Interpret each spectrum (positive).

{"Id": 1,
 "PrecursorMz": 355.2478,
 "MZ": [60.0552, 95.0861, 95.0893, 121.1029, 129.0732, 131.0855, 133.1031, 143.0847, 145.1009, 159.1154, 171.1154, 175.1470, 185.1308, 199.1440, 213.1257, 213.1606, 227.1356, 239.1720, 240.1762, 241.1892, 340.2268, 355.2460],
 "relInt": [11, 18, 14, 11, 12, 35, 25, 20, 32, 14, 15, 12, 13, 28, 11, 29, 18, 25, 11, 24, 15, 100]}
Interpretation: Best ion formula, uncertain: C20H35O5+. The call may need more than this one scan. Eluted at 364 s. Collision energy 15.

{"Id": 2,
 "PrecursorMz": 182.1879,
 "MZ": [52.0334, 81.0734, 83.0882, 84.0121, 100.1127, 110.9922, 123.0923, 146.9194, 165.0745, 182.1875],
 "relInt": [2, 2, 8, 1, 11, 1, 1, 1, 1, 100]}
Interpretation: Best ion formula, uncertain: C12H24N+. A better scan would help confirm this. Eluted at 365 s. Collision energy 15.

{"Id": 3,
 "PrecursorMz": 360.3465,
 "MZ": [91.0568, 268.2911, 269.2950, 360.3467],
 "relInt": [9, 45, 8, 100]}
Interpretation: Best ion formula, uncertain: C21H46NO3+. The call may need more than this one scan. Eluted at 365 s. Collision energy 15.

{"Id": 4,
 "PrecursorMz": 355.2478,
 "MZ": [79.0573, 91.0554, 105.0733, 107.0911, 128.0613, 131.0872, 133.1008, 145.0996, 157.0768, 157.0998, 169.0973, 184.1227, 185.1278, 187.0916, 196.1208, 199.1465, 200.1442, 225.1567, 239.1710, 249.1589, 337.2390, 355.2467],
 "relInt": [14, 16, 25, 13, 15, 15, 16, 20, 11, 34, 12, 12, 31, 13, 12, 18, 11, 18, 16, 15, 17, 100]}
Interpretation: Best ion formula, uncertain: C20H35O5+. Much of the strong signal is not assigned to this ion. Eluted at 365 s. Collision energy 15.

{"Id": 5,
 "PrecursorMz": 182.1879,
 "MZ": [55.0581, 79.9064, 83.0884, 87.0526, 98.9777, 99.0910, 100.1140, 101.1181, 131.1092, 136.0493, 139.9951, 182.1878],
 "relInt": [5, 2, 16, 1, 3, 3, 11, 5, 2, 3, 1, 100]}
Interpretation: Best ion formula, uncertain: C12H24N+. A better scan would help confirm this. Eluted at 366 s. Collision energy 15.

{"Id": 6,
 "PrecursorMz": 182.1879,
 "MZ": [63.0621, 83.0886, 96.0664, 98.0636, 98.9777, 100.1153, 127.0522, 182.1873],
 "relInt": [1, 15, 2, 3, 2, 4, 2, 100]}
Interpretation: Best ion formula, uncertain: C12H24N+. A better scan would help confirm this. Eluted at 367 s. Collision energy 15.

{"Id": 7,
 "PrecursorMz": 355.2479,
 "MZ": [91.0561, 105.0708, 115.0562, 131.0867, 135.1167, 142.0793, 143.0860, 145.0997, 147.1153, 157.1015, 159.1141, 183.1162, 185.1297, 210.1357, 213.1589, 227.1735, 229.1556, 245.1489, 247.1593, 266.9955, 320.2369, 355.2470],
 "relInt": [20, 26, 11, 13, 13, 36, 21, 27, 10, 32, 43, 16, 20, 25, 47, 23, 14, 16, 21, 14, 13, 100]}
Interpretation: Best ion formula, uncertain: C20H35O5+. Eluted at 367 s. Collision energy 15.

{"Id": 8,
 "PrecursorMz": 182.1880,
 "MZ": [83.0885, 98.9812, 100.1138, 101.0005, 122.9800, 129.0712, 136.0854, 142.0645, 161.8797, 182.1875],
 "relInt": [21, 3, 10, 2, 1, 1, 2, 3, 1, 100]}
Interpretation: Best ion formula, uncertain: C12H24N+. A better scan would help confirm this. Eluted at 368 s. Collision energy 15.

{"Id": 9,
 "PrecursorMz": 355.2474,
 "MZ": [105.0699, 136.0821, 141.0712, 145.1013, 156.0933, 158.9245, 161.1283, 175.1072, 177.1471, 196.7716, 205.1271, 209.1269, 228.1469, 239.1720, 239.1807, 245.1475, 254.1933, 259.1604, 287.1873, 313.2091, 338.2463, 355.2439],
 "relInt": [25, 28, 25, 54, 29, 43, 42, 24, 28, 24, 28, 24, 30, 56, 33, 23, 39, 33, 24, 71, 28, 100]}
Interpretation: Best ion formula, uncertain: C20H35O5+. The call may need more than this one scan. Much of the strong signal is not assigned to this ion. Eluted at 368 s. Collision energy 15.

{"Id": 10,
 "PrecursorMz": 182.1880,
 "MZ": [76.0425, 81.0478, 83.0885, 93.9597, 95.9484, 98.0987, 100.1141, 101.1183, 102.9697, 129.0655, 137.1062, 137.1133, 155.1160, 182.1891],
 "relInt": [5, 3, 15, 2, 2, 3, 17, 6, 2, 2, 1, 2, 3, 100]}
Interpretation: Best ion formula, uncertain: C12H24N+. A better scan would help confirm this. Eluted at 369 s. Collision energy 15.

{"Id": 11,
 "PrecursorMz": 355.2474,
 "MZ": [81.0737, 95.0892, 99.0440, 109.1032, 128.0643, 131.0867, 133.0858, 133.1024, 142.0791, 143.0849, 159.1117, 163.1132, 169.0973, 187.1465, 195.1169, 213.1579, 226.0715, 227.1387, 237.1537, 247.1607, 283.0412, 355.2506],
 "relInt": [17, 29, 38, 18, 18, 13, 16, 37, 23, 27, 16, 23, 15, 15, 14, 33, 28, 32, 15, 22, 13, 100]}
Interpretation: Best ion formula, uncertain: C20H35O5+. The call may need more than this one scan. Eluted at 369 s. Collision energy 15.

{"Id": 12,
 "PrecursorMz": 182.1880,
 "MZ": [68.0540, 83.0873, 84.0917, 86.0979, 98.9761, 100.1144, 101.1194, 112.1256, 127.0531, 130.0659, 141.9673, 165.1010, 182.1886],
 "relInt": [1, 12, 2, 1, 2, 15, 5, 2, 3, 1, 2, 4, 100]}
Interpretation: Best ion formula, uncertain: C12H24N+. A better scan would help confirm this. Eluted at 371 s. Collision energy 15.

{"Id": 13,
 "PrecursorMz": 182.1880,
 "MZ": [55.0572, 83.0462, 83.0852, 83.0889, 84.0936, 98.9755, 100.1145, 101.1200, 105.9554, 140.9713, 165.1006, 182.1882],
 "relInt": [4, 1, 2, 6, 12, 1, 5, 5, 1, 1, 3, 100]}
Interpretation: Best ion formula, uncertain: C12H24N+. A better scan would help confirm this. Eluted at 372 s. Collision energy 15.

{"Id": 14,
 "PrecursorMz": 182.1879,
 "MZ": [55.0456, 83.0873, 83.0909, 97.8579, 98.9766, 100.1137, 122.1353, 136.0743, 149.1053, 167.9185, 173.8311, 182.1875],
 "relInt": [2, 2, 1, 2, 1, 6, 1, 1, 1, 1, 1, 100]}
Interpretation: Best ion formula, uncertain: C12H24N+. A better scan would help confirm this. Eluted at 373 s. Collision energy 15.

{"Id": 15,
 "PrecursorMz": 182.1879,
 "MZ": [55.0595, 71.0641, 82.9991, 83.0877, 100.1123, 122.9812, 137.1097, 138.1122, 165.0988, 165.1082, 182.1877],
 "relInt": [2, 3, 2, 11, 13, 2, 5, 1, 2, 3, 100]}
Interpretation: Best ion formula, uncertain: C12H24N+. A better scan would help confirm this. Eluted at 374 s. Collision energy 15.

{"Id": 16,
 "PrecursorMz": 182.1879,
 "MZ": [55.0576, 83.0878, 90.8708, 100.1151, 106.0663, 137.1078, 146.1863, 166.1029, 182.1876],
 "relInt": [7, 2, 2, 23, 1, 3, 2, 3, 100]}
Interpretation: Best ion formula, uncertain: C12H24N+. A better scan would help confirm this. Eluted at 375 s. Collision energy 15.

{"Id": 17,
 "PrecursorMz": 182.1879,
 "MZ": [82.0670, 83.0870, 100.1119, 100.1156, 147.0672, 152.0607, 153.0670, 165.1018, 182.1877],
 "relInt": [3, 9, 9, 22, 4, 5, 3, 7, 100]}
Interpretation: Best ion formula, uncertain: C12H24N+. A better scan would help confirm this. Eluted at 376 s. Collision energy 15.

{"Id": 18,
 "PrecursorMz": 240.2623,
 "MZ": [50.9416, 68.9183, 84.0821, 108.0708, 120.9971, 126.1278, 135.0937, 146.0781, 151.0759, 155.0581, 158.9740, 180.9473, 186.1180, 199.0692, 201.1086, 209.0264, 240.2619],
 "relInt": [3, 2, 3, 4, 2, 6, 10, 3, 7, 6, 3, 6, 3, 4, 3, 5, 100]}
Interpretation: Unassigned. Eluted at 376 s. Collision energy 15.

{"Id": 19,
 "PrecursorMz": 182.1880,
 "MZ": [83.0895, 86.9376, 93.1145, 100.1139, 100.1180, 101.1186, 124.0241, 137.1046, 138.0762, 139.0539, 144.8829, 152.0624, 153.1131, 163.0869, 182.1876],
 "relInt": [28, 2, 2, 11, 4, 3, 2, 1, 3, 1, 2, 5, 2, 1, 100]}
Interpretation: Best ion formula, uncertain: C12H24N+. A better scan would help confirm this. Eluted at 377 s. Collision energy 15.

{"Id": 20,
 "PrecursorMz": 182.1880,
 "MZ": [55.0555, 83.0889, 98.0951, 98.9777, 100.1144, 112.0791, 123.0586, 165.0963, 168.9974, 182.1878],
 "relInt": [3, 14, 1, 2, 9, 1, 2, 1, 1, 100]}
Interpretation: Best ion formula, uncertain: C12H24N+. A better scan would help confirm this. Eluted at 378 s. Collision energy 15.

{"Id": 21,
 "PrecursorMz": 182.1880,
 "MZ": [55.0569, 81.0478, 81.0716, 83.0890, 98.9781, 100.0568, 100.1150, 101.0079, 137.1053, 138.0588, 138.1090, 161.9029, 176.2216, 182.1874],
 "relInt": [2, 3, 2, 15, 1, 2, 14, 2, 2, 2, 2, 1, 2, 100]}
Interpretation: Best ion formula, uncertain: C12H24N+. A better scan would help confirm this. Eluted at 379 s. Collision energy 15.

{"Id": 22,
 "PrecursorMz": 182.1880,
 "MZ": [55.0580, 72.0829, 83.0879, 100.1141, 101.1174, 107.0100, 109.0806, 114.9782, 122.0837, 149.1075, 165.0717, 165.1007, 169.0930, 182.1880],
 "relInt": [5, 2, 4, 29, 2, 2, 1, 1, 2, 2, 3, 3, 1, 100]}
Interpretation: Best ion formula, uncertain: C12H24N+. A better scan would help confirm this. Eluted at 380 s. Collision energy 15.

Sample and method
Instrument: Waters SYNAPT G2-S
